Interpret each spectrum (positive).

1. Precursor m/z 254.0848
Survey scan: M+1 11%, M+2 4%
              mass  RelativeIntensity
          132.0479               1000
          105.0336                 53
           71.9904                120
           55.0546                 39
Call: C12H16NO3S+; most likely C12H15NO3S as [M+H]+. No structure assigned. Class: Benzene and substituted derivatives. Confidence 0.87. Elutes at 5.3 min. Energy setting: 30.
Peak formulas, by exact mass: 71.9904: C2H2NS+; 105.0336: C7H5O+; 132.0479: C5H10NOS+

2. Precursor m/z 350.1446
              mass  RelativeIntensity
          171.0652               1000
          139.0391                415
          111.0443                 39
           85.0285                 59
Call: Tentatively COc1ccc(O)c(OC2OC(CO)C(O)C(O)C2O)c1OC or a related isomer (C14H20O9, [M+NH4]+). Class: Organooxygen compounds. Confidence 0.51. Elutes at 4.9 min. Energy setting: 30.
Chance of each structure for C14H20O9 [M+NH4]+: Koaburaside, COc1cc(OC2OC(CO)C(O)C(O)C2O)cc(OC)c1O, p=0.23; Leonuriside A, COc1cc(O)cc(OC)c1OC1OC(CO)C(O)C(O)C1O, p=0.10; COc1ccc(O)c(OC2OC(CO)C(O)C(O)C2O)c1OC, p=0.05; none of these, p=0.62
Peak formulas, by exact mass: 85.0285: C4H5O2+; 139.0391: C7H7O3+; 171.0652: C8H11O4+

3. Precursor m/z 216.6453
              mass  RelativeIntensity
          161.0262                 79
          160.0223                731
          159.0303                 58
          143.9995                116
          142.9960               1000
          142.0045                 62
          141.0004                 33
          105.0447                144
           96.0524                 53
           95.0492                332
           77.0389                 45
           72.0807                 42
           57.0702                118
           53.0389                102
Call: No annotation. Elutes at 4.9 min. Energy setting: 30.

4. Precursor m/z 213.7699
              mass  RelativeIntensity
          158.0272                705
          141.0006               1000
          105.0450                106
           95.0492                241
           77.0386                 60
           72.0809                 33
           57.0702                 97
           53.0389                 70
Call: No confident match or formula. The spectrum may be mixed. Elutes at 4.9 min. Energy setting: 30.

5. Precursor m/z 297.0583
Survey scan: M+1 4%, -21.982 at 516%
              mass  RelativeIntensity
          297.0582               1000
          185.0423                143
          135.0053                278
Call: C11H14NaO8+; most likely C11H14O8 as [M+Na]+. No structure assigned. Class: Organooxygen compounds. Confidence 0.99. Elutes at 5.6 min. Energy setting: 30.
Chance of each structure for C11H14O8 [M+Na]+: Erigeroside, O=c1ccocc1OC1OC(CO)C(O)C(O)C1O, p=0.49; none of these, p=0.51
Peak formulas, by exact mass: 135.0053: C5H4NaO3+; 185.0423: C6H10NaO5+; 297.0582: precursor

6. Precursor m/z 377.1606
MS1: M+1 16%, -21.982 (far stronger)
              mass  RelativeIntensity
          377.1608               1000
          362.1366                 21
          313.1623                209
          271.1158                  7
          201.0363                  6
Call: C15H30NaO7S+; most likely C15H30O7S as [M+Na]+. No structure assigned. Another ion of the same compound would help confirm this. Confidence 0.75. Elutes at 5.1 min. Energy setting: 30.
Peak formulas, by exact mass: 313.1623: C14H26NaO6+ (CH4OS lost); 377.1608: precursor

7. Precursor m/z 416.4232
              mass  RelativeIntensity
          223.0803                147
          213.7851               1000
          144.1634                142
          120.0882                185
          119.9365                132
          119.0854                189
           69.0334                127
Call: By mass alone: 119.0854 C9H11+, 69.0334 C4H5O+. Elutes at 4.8 min. Energy setting: 30.

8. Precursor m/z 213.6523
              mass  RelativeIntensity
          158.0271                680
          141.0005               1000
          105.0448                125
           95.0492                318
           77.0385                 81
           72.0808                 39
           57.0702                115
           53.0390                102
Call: No annotation. The spectrum may be mixed. Elutes at 4.8 min. Energy setting: 30.

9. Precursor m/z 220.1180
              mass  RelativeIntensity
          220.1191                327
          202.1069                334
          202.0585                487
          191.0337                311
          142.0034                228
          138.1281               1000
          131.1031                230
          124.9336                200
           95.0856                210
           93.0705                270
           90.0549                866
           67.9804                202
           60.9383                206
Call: Ion formula C9H18NO5+; adduct and structure open. Elutes at 4.9 min. Energy setting: 30.

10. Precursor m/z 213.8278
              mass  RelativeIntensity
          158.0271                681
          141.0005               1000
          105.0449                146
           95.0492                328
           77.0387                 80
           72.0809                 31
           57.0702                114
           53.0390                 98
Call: Unassigned. Elutes at 4.9 min. Energy setting: 30.

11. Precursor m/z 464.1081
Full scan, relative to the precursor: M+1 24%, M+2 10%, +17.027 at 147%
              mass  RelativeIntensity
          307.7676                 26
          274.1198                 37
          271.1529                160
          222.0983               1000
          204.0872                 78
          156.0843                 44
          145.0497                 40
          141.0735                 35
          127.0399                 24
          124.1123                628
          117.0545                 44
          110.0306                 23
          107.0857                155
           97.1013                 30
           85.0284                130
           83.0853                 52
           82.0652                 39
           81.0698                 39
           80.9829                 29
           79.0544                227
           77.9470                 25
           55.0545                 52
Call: Ion formula probably C15H30NO9S3+. Another ion of the same compound would help confirm this. Confidence 0.84. Elutes at 5.2 min. Energy setting: 30.
Peak formulas, by exact mass: 55.0545: C4H7+; 79.0544: C6H7+; 83.0853: C6H11+; 85.0284: C4H5O2+; 107.0857: C8H11+; 117.0545: C5H9O3+; 124.1123: C8H14N+; 156.0843: C8H14NS+

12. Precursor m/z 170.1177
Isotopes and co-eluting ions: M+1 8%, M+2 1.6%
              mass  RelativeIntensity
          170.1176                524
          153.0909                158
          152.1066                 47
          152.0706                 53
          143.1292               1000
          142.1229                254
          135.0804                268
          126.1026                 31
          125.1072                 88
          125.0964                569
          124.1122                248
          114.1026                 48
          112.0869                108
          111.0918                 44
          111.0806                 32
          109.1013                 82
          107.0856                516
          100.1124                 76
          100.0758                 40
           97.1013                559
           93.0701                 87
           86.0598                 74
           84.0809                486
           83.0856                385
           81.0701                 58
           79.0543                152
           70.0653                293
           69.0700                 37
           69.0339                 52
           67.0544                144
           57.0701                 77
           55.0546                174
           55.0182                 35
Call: Ion formula C9H16NO2+; adduct and structure open. Confidence 1.00. Elutes at 5.4 min. Energy setting: 30.
Peak formulas, by exact mass: 55.0546: C4H7+; 57.0701: C4H9+; 67.0544: C5H7+; 69.0339: C4H5O+; 70.0653: C4H8N+; 79.0543: C6H7+ (C3H9NO2 lost); 81.0701: C6H9+ (C3H7NO2 lost); 83.0856: C6H11+ (C3H5NO2 lost); 84.0809: C5H10N+ (C4H6O2 lost); 86.0598: C4H8NO+ (C5H8O lost); 93.0701: C7H9+ (C2H7NO2 lost); 97.1013: C7H13+ (C2H3NO2 lost); 100.0758: C5H10NO+ (C4H6O lost); 100.1124: C6H14N+ (C3H2O2 lost); 107.0856: C8H11+ (CH5NO2 lost); 109.1013: C8H13+ (CH3NO2 lost); 124.1122: C8H14N+ (CH2O2 lost); 125.0964: C8H13O+ (CH3NO lost); 135.0804: C9H11O+ (H2O + NH3 lost); 142.1229: C8H16NO+ (CO lost); 152.1066: C9H14NO+ (H2O lost); 153.0909: C9H13O2+ (NH3 lost); 170.1176: precursor

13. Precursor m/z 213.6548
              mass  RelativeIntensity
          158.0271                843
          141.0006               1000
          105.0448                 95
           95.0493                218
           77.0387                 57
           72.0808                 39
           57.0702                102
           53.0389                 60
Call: Unassigned. The spectrum may be mixed. Elutes at 4.9 min. Energy setting: 30.

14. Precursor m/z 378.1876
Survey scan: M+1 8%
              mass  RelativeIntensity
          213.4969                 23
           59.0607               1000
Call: Ion formula C15H28N3O8+; adduct and structure open. Another ion of the same compound would help confirm this. Confidence 0.91. Elutes at 5.1 min. Energy setting: 30.
Peak formulas, by exact mass: 59.0607: C2H7N2+

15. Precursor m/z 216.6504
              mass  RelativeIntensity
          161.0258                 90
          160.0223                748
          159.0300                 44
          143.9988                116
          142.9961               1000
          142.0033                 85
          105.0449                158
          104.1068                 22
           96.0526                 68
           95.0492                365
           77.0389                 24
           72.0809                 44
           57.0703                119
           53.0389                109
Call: Unassigned. Elutes at 5.0 min. Energy setting: 30.

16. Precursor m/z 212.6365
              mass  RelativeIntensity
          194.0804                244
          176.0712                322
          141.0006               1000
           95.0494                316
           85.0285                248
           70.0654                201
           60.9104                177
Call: No annotation. Elutes at 5.0 min. Energy setting: 30.

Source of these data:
Organism: Arabidopsis thaliana
MS platform: Thermo Q Exactive HF hybrid Orbitrap
Material: plant tissue
Method: HILIC amide, positive mode
Data set: Arabidopsis Nit1 knockout metabolomics
